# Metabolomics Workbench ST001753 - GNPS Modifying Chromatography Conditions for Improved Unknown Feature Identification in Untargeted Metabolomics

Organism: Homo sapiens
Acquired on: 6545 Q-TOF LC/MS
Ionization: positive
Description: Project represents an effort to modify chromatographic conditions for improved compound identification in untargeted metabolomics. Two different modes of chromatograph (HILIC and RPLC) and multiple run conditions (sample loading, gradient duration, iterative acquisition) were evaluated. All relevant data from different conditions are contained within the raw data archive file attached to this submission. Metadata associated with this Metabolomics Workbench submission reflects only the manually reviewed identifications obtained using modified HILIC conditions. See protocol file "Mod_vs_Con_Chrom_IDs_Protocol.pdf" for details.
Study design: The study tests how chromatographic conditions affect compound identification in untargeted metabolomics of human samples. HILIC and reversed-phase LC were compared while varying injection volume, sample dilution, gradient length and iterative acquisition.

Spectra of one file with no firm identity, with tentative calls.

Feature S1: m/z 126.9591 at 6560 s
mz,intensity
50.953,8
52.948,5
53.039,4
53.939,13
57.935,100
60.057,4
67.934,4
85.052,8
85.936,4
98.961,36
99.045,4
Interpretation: Reads as inorganic or metal-containing ion. Confidence 0.80.

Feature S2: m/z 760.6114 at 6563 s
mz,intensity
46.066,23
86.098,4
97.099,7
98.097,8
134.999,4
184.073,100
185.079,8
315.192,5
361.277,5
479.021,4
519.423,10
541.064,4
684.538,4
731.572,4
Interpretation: Small ions: 98.097 C6H12N+, 46.066 C2H8N+. Formula: undetermined. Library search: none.

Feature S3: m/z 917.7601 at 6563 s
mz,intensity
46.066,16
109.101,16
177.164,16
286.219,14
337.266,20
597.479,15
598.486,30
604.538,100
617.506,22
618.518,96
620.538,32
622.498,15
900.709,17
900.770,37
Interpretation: Small ions: 109.101 C8H13+, 46.066 C2H8N+. Formula: undetermined. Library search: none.
